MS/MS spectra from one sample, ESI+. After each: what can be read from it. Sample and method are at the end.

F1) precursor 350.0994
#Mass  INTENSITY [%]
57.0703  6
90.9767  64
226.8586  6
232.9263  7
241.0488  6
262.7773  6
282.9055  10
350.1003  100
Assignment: Tentative composition C18H17NNaO5+. Another ion of the same compound would help confirm this. Observed at 2.6 min.

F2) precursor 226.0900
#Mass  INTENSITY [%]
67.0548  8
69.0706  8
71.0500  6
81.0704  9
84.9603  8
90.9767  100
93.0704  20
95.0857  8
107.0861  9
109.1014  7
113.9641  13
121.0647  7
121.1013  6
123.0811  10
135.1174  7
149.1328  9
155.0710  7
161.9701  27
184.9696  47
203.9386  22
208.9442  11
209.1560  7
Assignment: Small ions: 135.1174 C10H15+, 123.0811 C8H11O+, 121.1013 C9H13+, 109.1014 C8H13+, 107.0861 C8H11+, 95.0857 C7H11+, 93.0704 C7H9+, 81.0704 C6H9+, 71.0500 C4H7O+, 69.0706 C5H9+, 67.0548 C5H7+. No confident formula. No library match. Observed at 1.0 min.

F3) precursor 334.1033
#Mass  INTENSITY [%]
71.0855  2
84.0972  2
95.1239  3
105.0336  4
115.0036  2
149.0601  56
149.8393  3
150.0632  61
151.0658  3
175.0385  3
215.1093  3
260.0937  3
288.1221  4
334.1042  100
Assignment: Ion formula C18H17NNaO4+; adduct and structure open. Another ion of the same compound would help confirm this. Observed at 3.0 min.

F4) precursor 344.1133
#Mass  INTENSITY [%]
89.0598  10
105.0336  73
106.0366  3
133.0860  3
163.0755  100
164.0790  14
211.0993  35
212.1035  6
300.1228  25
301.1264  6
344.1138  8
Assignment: Precursor loses CO2 to 300.1228. Small ions: 89.0598 C4H9O2+. No confident formula. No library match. Observed at 1.5 min.

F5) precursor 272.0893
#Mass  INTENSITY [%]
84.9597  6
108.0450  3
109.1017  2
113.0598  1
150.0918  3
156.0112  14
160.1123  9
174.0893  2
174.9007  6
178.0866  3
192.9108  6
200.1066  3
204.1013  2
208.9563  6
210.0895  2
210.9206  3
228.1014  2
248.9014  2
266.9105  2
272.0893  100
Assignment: Tentative composition C13H15NNaO4+. This scan alone may not settle the call. Observed at 2.3 min.

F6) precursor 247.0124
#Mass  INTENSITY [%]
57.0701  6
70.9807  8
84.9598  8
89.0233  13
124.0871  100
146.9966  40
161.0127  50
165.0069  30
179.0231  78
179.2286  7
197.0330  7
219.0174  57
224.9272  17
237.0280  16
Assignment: Precursor loses CO to 219.0174, C3H2O3 to 161.0127. Small ions: 89.0233 C3H5O3+. No confident formula. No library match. Observed at 1.1 min.

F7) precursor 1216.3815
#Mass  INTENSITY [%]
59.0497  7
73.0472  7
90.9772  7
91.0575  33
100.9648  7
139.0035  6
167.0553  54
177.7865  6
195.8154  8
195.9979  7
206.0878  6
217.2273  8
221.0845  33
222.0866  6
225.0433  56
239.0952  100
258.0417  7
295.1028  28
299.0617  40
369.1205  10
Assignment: Reads as siloxane background ion. Observed at 7.7 min.

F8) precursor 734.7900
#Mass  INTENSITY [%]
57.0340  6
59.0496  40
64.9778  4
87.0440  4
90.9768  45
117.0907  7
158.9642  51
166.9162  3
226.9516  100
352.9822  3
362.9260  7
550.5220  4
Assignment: Small ions: 59.0496 C3H7O+, 57.0340 C3H5O+. No confident formula. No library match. Observed at 7.6 min.

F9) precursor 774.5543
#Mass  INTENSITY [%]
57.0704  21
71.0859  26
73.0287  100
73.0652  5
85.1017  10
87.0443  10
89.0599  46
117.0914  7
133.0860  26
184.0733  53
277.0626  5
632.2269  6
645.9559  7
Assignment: Small ions: 89.0599 C4H9O2+, 87.0443 C4H7O2+, 85.1017 C6H13+, 73.0652 C4H9O+, 73.0287 C3H5O2+, 71.0859 C5H11+, 57.0704 C4H9+. Possible markers: 89.0599 (polyethylene glycol unit). No confident formula. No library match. Observed at 5.0 min.

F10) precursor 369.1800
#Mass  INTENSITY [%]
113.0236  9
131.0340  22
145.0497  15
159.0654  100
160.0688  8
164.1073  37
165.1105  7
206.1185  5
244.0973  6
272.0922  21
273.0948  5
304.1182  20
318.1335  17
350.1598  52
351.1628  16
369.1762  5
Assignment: Tentative composition C21H25N2O4+. Observed at 1.7 min.
Peaks:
- 113.0236 = C5H5O3+
- 131.0340 = C5H7O4+
- 145.0497 = C6H9O4+
- 159.0654 = C7H11O4+
- 164.1073 = C10H14NO+
- 206.1185 = C12H16NO2+
- 244.0973 = C14H14NO3+
- 272.0922 = C15H14NO4+ (loss of C6H11N)

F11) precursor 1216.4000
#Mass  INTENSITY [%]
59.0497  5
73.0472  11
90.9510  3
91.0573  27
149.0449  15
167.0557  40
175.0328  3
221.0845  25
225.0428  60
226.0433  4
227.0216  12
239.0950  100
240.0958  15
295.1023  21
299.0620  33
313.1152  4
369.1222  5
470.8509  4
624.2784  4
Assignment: Reads as siloxane background ion. Observed at 6.7 min.

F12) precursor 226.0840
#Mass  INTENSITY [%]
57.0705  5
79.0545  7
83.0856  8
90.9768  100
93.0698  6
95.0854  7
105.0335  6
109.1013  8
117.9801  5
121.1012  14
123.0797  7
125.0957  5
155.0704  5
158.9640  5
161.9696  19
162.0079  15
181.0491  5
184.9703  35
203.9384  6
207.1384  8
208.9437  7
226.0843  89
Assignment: Small ions: 95.0854 C7H11+, 93.0698 C7H9+, 83.0856 C6H11+, 79.0545 C6H7+. No confident formula. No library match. Observed at 0.6 min.

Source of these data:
Source: Homo sapiens
Instrument: Q Exactive
Study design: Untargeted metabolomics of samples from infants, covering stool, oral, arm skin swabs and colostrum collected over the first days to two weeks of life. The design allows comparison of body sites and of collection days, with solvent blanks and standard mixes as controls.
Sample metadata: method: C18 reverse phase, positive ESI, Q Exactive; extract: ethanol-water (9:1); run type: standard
